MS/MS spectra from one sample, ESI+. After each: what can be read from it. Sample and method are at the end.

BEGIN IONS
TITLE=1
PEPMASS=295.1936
125.0576 10
137.0590 71 C8H9O2+ (loss of C9H18O2)
165.0920 11 C10H13O2+ (loss of C7H14O2)
203.1810 11 C15H23+ (loss of C2H4O4)
214.9153 11
231.1727 10 C16H23O+ (loss of CH2O2 + H2O)
249.1855 17 C16H25O2+ (loss of CH2O2)
261.1034 9
277.1795 100 C17H25O3+ (loss of H2O)
278.1847 15
END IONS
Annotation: Likely formula C17H26O4 ([M+H]+, ion C17H27O4+). This scan alone may not settle the call. (p = 0.70). It comes off at 4.6 min.

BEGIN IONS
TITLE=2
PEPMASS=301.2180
119.0836 10 C9H11+ (loss of C11H18O2)
131.0849 14 C10H11+ (loss of C10H18O2)
145.1033 11
171.1167 9 C13H15+ (loss of C7H14O2)
173.1346 19
195.1460 9
231.1398 15 C15H19O2+ (loss of C5H10)
265.1938 13 C20H25+ (loss of 2 H2O)
283.2057 13 C20H27O+ (loss of H2O)
301.2170 100 precursor
END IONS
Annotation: Ion formula probably C20H29O2+. (p = 0.83). It comes off at 5.3 min.

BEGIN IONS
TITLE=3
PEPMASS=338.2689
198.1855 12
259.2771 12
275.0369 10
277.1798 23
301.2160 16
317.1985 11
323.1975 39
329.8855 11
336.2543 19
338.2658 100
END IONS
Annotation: Ion formula probably C20H36NO3+. It comes off at 5.7 min.

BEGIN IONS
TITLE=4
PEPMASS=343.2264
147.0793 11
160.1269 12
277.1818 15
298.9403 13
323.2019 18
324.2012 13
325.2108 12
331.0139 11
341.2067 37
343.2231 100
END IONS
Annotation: Ion formula probably C20H32NaO3+. This scan alone may not settle the call. It comes off at 5.9 min.

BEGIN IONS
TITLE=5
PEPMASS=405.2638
186.8887 5
217.1831 5
319.1870 8 C19H27O4+ (loss of C5H10O)
339.1938 5 C22H27O3+ (loss of C2H10O2)
342.6703 6
379.4642 6
387.2500 100 C24H35O4+ (loss of H2O)
388.2529 43
389.2615 8
405.2610 50 precursor
END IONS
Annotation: Ion formula probably C24H37O5+. (p = 0.84). It comes off at 6.2 min.
Chance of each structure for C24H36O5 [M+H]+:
- 3a-7,12-diketo-cholanic-acid, CC(CCC(=O)O)C1CCC2C3C(=O)CC4CC(O)CCC4(C)C3CC(=O)C12C, p=0.11
- other, p=0.89

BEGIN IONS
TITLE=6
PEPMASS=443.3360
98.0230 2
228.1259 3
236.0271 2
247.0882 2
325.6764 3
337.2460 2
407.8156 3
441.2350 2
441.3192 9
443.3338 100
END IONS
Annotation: Composition C23H48NaO6+; not identified further. This ion alone may not settle the call. It comes off at 6.7 min.

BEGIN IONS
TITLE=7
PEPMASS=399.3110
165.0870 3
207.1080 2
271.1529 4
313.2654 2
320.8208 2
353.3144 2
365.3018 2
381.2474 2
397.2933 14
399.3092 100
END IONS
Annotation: Ion formula probably C21H44NaO5+. This ion alone may not settle the call. It comes off at 6.8 min.

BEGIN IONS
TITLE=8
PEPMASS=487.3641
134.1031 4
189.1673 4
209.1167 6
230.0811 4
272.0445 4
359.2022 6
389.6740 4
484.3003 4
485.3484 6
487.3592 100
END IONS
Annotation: Ion formula probably C25H52NaO7+. This ion alone may not settle the call. It comes off at 6.9 min.

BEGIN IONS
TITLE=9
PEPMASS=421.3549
111.1157 11 C8H15+
133.0846 26
151.0987 8
177.1121 19
239.1479 99 C10H23O6+ (loss of C13H26)
240.1534 11
315.2977 8
419.1822 8
419.2780 100
421.3524 63 precursor
END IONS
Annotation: Ion formula probably C23H49O6+. This scan alone may not settle the call. (p = 0.52). It comes off at 6.9 min.
Chance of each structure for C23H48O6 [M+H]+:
- 2-[2-[2-[2-(2-tridecoxyethoxy)ethoxy]ethoxy]ethoxy]ethanol, CCCCCCCCCCCCCOCCOCCOCCOCCOCCO, p=0.21
- other, p=0.79

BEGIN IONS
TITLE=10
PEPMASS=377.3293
95.0584 10
133.0848 39
151.0950 14 C6H15O4+
177.1132 35
195.1210 100 C8H19O5+ (loss of C13H26)
197.1286 11
263.1724 10
306.1165 10
361.2838 15
375.2514 38
END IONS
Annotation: Ion formula probably C21H45O5+. (p = 0.59). It comes off at 6.9 min.
Chance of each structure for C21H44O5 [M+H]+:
- 2-[2-[2-(2-tridecoxyethoxy)ethoxy]ethoxy]ethanol, CCCCCCCCCCCCCOCCOCCOCCOCCO, p=0.38
- other, p=0.62

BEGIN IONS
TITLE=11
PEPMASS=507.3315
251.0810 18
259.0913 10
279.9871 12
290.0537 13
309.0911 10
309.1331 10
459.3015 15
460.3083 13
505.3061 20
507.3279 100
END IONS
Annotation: Ion formula probably C27H48NaO7+. This ion alone may not settle the call. It comes off at 7.0 min.

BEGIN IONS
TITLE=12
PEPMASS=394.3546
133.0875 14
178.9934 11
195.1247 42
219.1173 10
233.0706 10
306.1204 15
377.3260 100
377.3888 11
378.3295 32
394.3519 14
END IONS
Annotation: Ion formula probably C21H48NO5+. This scan alone may not settle the call. It comes off at 7.0 min.

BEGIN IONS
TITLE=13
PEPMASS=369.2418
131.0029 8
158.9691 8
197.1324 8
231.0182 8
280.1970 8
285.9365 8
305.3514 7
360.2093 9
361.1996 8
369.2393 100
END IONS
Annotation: Ion formula probably C22H34NaO3+. This scan alone may not settle the call. It comes off at 7.6 min.

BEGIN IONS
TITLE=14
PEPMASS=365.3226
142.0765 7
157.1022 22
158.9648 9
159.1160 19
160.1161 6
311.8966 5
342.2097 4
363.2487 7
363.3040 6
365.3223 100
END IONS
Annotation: Ion formula probably C27H41+. This scan alone may not settle the call. It comes off at 7.7 min.

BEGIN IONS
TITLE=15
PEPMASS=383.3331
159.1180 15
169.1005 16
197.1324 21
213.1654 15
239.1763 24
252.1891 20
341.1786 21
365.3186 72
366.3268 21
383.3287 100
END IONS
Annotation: Ion formula probably C27H43O+. It comes off at 7.7 min.

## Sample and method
Organism or sample type: Cyanobacteria
Instrument: maXis
Preparation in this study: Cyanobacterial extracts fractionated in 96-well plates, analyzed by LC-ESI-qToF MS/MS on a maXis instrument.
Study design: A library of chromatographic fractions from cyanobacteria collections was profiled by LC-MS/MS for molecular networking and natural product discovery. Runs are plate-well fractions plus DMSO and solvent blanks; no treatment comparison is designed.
Sample metadata: method: LC-ESI-qToF MS/MS, maXis
Study: Cyanobacteria
Accession: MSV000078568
